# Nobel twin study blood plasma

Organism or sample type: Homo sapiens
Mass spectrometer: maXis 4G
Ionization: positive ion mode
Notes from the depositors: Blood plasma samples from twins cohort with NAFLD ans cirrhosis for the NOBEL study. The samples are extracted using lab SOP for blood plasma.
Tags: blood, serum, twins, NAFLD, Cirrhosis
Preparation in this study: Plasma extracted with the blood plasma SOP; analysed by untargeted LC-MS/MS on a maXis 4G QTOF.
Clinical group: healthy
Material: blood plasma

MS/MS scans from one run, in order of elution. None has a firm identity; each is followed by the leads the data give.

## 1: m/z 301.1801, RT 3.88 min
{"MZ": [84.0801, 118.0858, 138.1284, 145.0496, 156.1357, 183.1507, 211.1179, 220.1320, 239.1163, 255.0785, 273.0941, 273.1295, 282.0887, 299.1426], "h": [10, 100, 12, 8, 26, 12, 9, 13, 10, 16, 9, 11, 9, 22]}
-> No confident match or formula.

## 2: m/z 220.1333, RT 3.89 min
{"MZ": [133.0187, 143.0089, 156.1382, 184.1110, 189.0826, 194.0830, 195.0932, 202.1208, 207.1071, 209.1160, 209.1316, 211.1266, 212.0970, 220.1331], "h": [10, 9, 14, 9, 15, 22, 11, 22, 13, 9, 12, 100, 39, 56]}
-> Tentative composition C13H18NO2+. Much of the strong signal is not assigned to this ion.

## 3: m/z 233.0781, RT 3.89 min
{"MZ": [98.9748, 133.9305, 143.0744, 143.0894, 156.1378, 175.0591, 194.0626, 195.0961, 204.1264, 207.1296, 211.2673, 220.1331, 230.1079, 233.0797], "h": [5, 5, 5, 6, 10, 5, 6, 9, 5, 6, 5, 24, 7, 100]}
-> Tentative composition C11H14NaO4+. Another ion of the same compound would help confirm this.

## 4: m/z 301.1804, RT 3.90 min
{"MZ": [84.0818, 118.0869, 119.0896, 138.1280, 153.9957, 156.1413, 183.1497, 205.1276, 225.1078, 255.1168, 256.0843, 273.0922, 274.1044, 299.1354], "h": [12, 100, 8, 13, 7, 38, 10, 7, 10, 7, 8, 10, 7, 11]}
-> By mass alone: 138.1280 C9H16N+.

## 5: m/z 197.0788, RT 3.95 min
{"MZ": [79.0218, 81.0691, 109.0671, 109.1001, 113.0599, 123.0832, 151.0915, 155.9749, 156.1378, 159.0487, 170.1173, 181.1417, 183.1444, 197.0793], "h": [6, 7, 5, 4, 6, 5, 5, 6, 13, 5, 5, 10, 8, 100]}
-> By mass alone: 113.0599 C6H9O2+.

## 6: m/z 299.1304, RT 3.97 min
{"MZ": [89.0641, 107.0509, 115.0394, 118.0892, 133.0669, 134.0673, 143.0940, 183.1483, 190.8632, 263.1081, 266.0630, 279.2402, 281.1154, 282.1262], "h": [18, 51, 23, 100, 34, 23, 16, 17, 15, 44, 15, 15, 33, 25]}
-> Precursor loses 2 H2O to 263.1081. By mass alone: 115.0394 C5H7O3+.

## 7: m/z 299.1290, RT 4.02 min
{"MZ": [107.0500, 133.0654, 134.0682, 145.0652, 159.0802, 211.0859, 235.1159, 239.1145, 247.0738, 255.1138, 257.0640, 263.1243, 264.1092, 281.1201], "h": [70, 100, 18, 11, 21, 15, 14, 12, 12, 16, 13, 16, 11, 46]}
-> [M+H]+ of C18H18O4; a weak lead is Enterolactone, O=C1OCC(Cc2cccc(O)c2)C1Cc1cccc(O)c1 or something close to it. A better scan would help confirm this.
Peak formulas, by exact mass: 107.0500 = C7H7O+; 133.0654 = C9H9O+; 145.0652 = C10H9O+; 159.0802 = C11H11O+
Chance of each structure for C18H18O4 [M+H]+: Enterolactone, O=C1OCC(Cc2cccc(O)c2)C1Cc1cccc(O)c1, p=0.26; other, p=0.74

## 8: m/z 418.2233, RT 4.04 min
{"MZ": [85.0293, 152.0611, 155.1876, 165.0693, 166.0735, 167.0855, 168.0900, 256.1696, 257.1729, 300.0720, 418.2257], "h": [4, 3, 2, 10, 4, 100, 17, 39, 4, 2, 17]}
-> Tentative composition C23H32NO6+. A better scan would help confirm this.
Peak formulas, by exact mass: 165.0693 = C13H9+; 167.0855 = C13H11+; 256.1696 = C17H22NO+; 418.2257 = C23H32NO6+ (precursor)

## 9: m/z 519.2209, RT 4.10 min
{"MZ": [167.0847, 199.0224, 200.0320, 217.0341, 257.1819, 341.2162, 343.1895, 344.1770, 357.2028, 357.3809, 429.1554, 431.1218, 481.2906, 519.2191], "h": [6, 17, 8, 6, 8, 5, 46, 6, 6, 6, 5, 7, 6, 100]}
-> Tentative composition C25H36NaO10+.

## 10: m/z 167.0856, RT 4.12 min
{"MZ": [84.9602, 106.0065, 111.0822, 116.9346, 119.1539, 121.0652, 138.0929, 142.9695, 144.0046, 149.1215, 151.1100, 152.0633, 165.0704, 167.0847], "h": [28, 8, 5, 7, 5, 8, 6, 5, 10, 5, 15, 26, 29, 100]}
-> Tentative composition C13H11+.

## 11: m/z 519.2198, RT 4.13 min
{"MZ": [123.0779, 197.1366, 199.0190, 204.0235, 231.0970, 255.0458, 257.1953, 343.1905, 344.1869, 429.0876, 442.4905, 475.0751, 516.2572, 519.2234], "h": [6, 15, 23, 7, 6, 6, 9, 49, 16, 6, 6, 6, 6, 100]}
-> Tentative composition C25H36NaO10+.

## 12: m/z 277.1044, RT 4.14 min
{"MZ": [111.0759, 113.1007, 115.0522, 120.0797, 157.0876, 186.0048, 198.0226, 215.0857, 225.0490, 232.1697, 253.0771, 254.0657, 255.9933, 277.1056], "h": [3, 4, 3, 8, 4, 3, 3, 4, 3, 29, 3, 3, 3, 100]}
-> No annotation.

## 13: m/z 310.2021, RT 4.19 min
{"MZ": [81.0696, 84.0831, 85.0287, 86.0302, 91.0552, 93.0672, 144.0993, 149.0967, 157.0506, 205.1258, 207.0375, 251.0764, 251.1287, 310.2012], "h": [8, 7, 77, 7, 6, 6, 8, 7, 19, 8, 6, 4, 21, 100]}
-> Ion formula C17H28NO4+; adduct and structure open. A better scan would help confirm this.
Peak formulas, by exact mass: 81.0696 = C6H9+; 85.0287 = C4H5O2+; 91.0552 = C7H7+; 149.0967 = C10H13O+; 157.0506 = C7H9O4+; 251.1287 = C14H19O4+ (loss of C3H9N); 310.2012 = C17H28NO4+ (precursor)

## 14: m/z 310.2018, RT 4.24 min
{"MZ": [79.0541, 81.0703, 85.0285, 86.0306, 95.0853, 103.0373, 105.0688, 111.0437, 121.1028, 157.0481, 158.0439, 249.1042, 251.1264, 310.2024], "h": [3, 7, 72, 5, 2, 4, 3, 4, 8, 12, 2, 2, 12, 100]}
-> Ion formula C17H28NO4+; adduct and structure open. A better scan would help confirm this.
Peak formulas, by exact mass: 79.0541 = C6H7+; 81.0703 = C6H9+; 85.0285 = C4H5O2+; 111.0437 = C6H7O2+; 310.2024 = C17H28NO4+ (precursor)

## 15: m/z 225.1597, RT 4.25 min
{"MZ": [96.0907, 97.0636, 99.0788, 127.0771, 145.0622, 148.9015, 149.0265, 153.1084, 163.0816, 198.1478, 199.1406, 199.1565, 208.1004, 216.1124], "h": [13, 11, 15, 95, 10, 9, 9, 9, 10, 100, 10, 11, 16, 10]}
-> Tentative composition C12H21N2O2+. A better scan would help confirm this.
